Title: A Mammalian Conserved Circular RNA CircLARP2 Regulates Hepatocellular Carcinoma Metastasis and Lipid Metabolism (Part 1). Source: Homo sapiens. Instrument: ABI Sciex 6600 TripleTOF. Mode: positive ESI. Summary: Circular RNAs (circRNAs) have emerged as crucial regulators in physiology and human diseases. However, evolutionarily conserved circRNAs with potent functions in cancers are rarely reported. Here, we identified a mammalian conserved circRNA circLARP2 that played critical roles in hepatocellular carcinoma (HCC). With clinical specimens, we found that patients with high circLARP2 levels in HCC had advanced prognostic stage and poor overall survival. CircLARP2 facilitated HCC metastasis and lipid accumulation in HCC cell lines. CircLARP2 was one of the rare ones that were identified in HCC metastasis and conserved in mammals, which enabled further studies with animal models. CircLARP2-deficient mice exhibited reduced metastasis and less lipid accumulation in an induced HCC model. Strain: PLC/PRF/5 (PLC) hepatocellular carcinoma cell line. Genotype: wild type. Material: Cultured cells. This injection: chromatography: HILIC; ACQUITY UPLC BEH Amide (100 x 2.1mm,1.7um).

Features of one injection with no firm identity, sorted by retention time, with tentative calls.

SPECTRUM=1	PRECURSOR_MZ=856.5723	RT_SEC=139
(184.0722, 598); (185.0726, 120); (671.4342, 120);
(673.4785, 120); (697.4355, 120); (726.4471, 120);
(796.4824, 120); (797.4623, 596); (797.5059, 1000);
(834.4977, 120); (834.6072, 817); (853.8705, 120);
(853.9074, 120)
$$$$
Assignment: Tentative composition C48H84NNaO8P+. This ion alone may not settle the call.

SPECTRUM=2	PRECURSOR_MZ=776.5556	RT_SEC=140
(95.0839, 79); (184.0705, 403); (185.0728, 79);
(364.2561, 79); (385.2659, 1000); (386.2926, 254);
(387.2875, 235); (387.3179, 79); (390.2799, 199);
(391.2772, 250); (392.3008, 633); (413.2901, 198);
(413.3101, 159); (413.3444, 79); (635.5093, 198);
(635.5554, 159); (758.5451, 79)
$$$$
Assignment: Tentative composition C45H79NO7P+.
Peak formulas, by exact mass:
758.5451 C45H77NO6P+ (H2O lost)
413.3444 C28H45O2+
390.2799 C27H36NO+
387.2875 C25H39O3+
95.0839 C7H11+

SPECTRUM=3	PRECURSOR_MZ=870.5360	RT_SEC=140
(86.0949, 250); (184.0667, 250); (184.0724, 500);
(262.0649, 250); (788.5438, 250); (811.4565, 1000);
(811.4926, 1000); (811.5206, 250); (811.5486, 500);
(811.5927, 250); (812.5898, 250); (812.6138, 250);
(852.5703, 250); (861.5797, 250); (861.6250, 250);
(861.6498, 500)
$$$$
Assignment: Tentative composition C48H82KNO8P+. This ion alone may not settle the call.

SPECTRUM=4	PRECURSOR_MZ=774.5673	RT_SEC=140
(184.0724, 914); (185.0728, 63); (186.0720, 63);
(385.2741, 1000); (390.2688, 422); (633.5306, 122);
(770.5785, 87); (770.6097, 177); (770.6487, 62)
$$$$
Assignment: A weak lead: PS O-36:2, C42H80NO9P, [M+H]+.
Peak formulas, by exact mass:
385.2741 C25H37O3+
184.0724 C5H15NO4P+

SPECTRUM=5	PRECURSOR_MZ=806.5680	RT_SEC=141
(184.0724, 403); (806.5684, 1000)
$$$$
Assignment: Likely formula C46H80NO8P ([M+H]+, ion C46H81NO8P+).
Peak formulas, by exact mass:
806.5684 precursor
184.0724 C5H15NO4P+

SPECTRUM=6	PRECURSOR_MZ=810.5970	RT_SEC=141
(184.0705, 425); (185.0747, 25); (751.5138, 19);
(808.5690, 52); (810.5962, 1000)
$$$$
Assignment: Tentative composition C46H85NO8P+.

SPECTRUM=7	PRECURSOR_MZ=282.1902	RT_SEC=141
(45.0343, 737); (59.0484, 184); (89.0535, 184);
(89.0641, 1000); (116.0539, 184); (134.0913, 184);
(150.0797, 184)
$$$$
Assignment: Tentative composition C12H28NO6+. A better scan would help confirm this. Some main peaks are unassigned, so the spectrum may be mixed.

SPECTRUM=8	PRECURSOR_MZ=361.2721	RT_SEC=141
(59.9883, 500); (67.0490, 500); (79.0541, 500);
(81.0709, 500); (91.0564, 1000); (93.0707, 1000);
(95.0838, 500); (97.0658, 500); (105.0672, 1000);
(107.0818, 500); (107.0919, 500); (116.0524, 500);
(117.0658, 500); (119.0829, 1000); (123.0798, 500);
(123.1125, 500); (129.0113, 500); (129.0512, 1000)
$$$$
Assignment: Tentative composition C23H37O3+. May be an in-source fragment. Some main peaks are unassigned, so the spectrum may be mixed.

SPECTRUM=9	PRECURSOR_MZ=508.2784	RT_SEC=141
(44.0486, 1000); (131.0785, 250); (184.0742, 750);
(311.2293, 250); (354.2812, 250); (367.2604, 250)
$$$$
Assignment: Neutral losses: C2H8NO4P to 367.2604. Small ions: 44.0486 C2H6N+.

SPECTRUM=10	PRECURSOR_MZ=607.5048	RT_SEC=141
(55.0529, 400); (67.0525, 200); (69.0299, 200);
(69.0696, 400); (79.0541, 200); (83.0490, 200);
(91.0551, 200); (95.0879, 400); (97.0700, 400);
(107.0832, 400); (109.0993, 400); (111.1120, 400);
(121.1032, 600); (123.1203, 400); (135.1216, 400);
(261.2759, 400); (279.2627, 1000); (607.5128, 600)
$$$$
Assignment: Small ions: 91.0551 C7H7+, 79.0541 C6H7+, 69.0696 C5H9+, 55.0529 C4H7+.

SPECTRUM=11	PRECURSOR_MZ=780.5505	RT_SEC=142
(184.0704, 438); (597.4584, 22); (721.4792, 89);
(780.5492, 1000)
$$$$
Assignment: The ion is C44H79NO8P+.

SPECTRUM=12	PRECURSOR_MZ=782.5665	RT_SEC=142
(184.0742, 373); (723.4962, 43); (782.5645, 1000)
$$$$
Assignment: Tentative composition C44H81NO8P+.
Peak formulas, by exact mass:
782.5645 precursor
723.4962 C41H72O8P+ (C3H9N lost)

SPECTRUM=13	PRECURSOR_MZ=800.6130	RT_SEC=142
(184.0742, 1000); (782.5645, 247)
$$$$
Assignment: The ion is C45H87NO8P+. A better scan would help confirm this.

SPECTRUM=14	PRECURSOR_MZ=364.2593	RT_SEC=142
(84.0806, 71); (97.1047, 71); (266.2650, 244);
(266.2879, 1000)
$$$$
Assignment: Tentative composition C18H39NO4P+. A better scan would help confirm this. Some main peaks are unassigned, so the spectrum may be mixed.

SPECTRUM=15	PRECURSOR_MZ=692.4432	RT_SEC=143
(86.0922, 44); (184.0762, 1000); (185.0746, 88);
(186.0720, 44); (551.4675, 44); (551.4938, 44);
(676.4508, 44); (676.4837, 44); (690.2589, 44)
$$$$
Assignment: Tentative composition C35H67NO10P+. The spectrum may be mixed.
Peak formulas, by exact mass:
551.4675 C34H63O5+
184.0762 C12H10NO+

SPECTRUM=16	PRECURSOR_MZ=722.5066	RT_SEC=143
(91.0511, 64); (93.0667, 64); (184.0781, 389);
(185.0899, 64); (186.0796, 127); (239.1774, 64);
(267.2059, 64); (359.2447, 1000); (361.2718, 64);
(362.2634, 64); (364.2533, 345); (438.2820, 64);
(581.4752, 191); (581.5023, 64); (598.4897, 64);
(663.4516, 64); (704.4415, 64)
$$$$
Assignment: Tentative composition C41H73NO7P+. Likely class: Glycerophospholipids.
Peak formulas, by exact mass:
598.4897 C35H69NO4P+
581.5023 C36H70O3P+
361.2718 C23H37O3+
267.2059 C13H32O3P+

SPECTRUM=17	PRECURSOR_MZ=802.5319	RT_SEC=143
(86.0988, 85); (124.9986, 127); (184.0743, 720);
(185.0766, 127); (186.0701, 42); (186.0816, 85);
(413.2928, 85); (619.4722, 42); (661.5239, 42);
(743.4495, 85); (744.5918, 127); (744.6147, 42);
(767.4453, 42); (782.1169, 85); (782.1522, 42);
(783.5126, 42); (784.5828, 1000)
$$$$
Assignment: Tentative composition C46H77NO8P+. A better scan would help confirm this. The spectrum may be mixed.

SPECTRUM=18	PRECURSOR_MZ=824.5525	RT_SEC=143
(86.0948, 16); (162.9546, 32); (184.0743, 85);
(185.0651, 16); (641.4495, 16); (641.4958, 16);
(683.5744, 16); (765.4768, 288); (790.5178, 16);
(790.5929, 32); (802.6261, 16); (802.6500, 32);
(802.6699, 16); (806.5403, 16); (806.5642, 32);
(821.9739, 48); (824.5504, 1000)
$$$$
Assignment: A weak lead: PC 36:2, C44H84NO8P, [M+K]+. This ion alone may not settle the call.
Peak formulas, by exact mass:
824.5504 precursor
806.5403 C44H82KNO7P+ (H2O lost)
790.5178 C43H78KNO7P+ (CH6O lost)
765.4768 C41H75KO8P+ (C3H9N lost)
162.9546 C2H5KO4P+
86.0948 C5H12N+

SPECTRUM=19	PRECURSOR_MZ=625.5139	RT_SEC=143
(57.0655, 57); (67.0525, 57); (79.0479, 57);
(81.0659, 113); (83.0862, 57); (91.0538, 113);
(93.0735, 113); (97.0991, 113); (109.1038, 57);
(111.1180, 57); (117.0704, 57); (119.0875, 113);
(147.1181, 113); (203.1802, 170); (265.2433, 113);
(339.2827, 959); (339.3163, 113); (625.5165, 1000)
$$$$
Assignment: Small ions: 117.0704 C9H9+, 111.1180 C8H15+, 83.0862 C6H11+.

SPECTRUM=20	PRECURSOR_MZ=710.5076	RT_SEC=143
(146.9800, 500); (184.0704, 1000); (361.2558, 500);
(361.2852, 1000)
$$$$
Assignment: Tentative composition C40H73NO7P+. The spectrum may be mixed.

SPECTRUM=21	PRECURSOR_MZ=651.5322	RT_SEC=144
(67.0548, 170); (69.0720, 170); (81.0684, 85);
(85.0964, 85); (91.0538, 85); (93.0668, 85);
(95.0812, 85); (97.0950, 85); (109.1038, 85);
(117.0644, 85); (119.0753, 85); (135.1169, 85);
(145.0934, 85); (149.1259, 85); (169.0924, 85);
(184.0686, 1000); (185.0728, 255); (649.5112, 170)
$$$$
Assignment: Small ions: 135.1169 C10H15+, 117.0644 C4H9N2O2+, 67.0548 C5H7+.

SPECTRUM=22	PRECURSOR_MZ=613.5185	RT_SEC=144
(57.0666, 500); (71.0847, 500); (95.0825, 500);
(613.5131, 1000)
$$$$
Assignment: Tentative composition C40H69O4+.

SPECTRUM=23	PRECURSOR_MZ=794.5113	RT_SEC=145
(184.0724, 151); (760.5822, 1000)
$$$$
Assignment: Tentative composition C42H78KNO8P+. This ion alone may not settle the call. Some main peaks are unassigned, so the spectrum may be mixed.

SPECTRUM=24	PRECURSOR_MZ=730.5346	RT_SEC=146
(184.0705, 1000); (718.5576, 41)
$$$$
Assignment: The ion is C40H77NO8P+. A better scan would help confirm this.

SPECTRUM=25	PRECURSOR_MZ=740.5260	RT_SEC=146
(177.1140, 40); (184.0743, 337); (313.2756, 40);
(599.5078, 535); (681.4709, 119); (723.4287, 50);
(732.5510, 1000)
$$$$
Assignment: Tentative composition C41H75NO8P+. A better scan would help confirm this.
